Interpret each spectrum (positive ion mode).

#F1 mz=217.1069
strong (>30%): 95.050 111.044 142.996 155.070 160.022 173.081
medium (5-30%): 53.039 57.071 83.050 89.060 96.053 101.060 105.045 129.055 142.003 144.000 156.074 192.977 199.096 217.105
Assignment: Fragments: 173.081 C8H13O4+, 155.070 C8H11O3+, 111.044 C6H7O2+, 95.050 C6H7O+. Tentative composition C10H17O5+. Estimated probability 0.52. RT = 201 s

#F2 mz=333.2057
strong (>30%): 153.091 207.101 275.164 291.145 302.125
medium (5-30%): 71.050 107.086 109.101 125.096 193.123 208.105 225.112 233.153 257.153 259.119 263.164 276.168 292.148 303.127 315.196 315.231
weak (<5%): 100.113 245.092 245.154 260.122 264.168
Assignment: Peaks explained: 275.164 C17H23O3+, 207.101 C12H15O3+, 153.091 C9H13O2+. [M+H]+ of C20H28O4; a weak lead is Cannabichromanon, CCCCCc1cc(O)c2c(c1)OC(C)(C)C(CCC(C)=O)C2=O or something close to it. Likely class: Benzopyrans. Estimated probability 0.52. RT = 210 s.
Structure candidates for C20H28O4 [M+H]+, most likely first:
  Cannabichromanon, CCCCCc1cc(O)c2c(c1)OC(C)(C)C(CCC(C)=O)C2=O 0.45
  none of these 0.55

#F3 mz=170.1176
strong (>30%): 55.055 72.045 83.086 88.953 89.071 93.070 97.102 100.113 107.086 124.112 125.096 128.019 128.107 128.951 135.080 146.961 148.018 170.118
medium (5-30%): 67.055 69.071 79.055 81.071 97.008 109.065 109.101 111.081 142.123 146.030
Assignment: Mass differences fit H2O + NH3 to 135.080, C2H2O to 128.107, CH3NO to 125.096, CH2O2 to 124.112. Fragments: 125.096 C8H13O+, 107.086 C8H11+, 97.102 C7H13+. Ion formula C9H16NO2+; adduct and structure open. Estimated probability 0.99. RT = 241 s

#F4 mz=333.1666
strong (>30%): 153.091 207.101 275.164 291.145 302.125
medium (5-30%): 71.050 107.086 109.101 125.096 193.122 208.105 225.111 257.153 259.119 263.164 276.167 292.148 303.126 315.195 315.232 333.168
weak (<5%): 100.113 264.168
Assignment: Mass differences fit CH5N to 302.125. Low-mass fragments fit 125.096 C8H13O+, 109.101 C8H13+, 107.086 C8H11+. Formula: undetermined. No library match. RT = 208 s

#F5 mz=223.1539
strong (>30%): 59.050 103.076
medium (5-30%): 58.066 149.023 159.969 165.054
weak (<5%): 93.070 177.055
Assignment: [M+H]+ of C10H22O5; a weak lead is Tetraglyme, COCCOCCOCCOCCOC or something close to it. Likely class: Organooxygen compounds. A better scan would help confirm this. Estimated probability 0.60. RT = 196 s.
Structure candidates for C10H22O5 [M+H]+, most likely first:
  Tetraglyme, COCCOCCOCCOCCOC 0.31
  none of these 0.69

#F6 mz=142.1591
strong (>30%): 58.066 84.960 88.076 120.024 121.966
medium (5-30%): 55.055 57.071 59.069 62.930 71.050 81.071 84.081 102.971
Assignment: Tentative composition C9H20N+. This spectrum alone may not be enough to confirm it. Some main peaks are unassigned, so the spectrum may be mixed. RT = 201 s

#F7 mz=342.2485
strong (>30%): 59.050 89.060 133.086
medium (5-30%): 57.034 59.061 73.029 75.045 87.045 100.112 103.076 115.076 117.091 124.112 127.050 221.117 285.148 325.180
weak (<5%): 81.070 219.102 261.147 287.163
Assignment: Ion formula C15H36NO7+; adduct and structure open. A better scan would help confirm this. Estimated probability 0.96. RT = 253 s

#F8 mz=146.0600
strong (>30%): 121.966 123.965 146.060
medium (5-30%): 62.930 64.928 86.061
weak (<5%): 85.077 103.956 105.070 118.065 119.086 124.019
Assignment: Tentative composition C9H8NO+. This spectrum alone may not be enough to confirm it. Some main peaks are unassigned, so the spectrum may be mixed. RT = 251 s

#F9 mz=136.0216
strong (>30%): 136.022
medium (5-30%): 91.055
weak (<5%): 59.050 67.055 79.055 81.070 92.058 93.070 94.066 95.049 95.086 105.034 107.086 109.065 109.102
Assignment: Tentative composition C7H6NS+. RT = 202 s

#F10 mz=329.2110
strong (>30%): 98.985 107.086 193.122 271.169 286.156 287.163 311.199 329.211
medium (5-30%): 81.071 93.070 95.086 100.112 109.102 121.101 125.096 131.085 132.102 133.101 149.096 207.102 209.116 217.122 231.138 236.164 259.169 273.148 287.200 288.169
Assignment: Mass differences fit C2H2O to 287.200, C3H6 to 287.163, C4H8 to 273.148. Fragments: 287.163 C18H23O3+, 271.169 C18H23O2+. Ion C21H29O3+, likely [M+H]+ of C21H28O3; structure open. Likely class: Benzopyrans. Estimated probability 0.82. RT = 247 s.
Structure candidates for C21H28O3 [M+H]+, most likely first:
  CCCCCc1cc(O)c2c(c1)OC(C)(C)C1=C2C(=O)C(C)CC1 0.08
  CCCCCc1cc(O)c2c(c1)OC(C)(C)C1=C2CC(C)CC1=O 0.08
  none of these 0.84

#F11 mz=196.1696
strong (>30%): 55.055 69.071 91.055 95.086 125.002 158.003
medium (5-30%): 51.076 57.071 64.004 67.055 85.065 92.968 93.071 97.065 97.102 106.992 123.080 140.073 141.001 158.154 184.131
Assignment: Peaks explained: 91.055 C7H7+, 69.071 C5H9+. Tentative composition C12H22NO+. Estimated probability 0.81. RT = 241 s

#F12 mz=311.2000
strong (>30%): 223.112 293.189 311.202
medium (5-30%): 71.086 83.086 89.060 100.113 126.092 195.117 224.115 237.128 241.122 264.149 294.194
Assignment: Mass differences fit H2O to 293.189. Peaks explained: 293.189 C21H25O+, 241.122 C16H17O2+, 223.112 C16H15O+, 195.117 C15H15+, 83.086 C6H11+, 71.086 C5H11+. [M+H]+ of C21H26O2; a weak lead is Cannabinol, CCCCCc1cc(O)c2c(c1)OC(C)(C)c1ccc(C)cc1-2 or something close to it. Estimated probability 0.69. RT = 244 s.
Structure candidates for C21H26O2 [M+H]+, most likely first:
  Cannabinol, CCCCCc1cc(O)c2c(c1)OC(C)(C)c1ccc(C)cc1-2 0.25
  2,4,6-trimethyl-3-pentyl-6H-benzo[c]chromen-1-ol, CCCCCc1c(C)c(O)c2c(c1C)OC(C)c1ccccc1-2 0.03
  none of these 0.72

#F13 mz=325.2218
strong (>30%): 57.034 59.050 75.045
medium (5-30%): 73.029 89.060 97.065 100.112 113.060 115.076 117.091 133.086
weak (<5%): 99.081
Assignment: Ion C15H33O7+, likely [M+H]+ of C15H32O7; structure open. A better scan would help confirm this. Estimated probability 0.77. RT = 257 s

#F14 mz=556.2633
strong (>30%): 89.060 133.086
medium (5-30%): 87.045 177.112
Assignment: Fragments: 177.112 C8H17O4+, 133.086 C6H13O3+, 89.060 C4H9O2+, 87.045 C4H7O2+. Tentatively O=S(=O)(O)OCCOCCOCCOCCOCCOCCOCCOCCOCCOCCO (C20H42O14S, [M+NH4]+). Estimated probability 0.62. RT = 214 s.
Structure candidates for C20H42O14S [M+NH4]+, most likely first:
  O=S(=O)(O)OCCOCCOCCOCCOCCOCCOCCOCCOCCOCCO 0.62
  none of these 0.38

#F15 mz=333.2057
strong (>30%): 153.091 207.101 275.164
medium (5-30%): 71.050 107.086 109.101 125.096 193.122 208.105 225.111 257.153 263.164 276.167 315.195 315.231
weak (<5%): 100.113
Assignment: Assigned ions: 275.164 C17H23O3+, 263.164 C16H23O3+, 207.101 C12H15O3+, 153.091 C9H13O2+, 125.096 C8H13O+, 107.086 C8H11+. [M+H]+ of C20H28O4; a weak lead is Cannabichromanon, CCCCCc1cc(O)c2c(c1)OC(C)(C)C(CCC(C)=O)C2=O or something close to it. Likely class: Benzopyrans. Estimated probability 0.52. RT = 239 s.
Structure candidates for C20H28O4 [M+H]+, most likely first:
  Cannabichromanon, CCCCCc1cc(O)c2c(c1)OC(C)(C)C(CCC(C)=O)C2=O 0.47
  none of these 0.53

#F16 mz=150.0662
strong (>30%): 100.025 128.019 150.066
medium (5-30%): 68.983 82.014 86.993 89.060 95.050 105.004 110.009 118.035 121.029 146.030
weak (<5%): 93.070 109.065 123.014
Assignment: Low-mass fragments fit 109.065 C7H9O+, 95.050 C6H7O+, 89.060 C4H9O2+. Formula: undetermined. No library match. RT = 249 s

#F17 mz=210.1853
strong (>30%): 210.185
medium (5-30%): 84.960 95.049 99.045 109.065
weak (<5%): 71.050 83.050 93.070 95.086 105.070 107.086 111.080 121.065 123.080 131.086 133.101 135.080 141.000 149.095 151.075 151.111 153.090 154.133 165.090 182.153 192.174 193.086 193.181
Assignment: Mass differences fit H2O to 192.174, C3H9N to 151.111. Fragments: 109.065 C7H9O+, 95.049 C6H7O+. Tentative composition C13H24NO+. RT = 198 s

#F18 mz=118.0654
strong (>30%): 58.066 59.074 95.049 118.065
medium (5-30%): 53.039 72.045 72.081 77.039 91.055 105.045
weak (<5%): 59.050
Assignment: Mass differences fit HCN to 91.055. Main product ions: 91.055 C7H7+, 53.039 C4H5+. Ion formula C8H8N+; adduct and structure open. RT = 226 s

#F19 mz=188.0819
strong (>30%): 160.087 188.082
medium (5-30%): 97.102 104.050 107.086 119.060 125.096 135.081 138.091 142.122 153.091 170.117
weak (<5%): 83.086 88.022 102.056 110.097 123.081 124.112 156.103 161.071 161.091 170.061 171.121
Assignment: Mass differences fit CO to 160.087. Peaks explained: 160.087 C9H10N3+, 104.050 C7H6N+. Ion C10H10N3O+, likely [M+H]+ of C10H9N3O; structure open. RT = 228 s

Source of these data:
Organism listed for the study: Water
Run details: method: in-house method, reversed-phase LC-HRMS; material: river water passive sampler extract
Keywords: Network
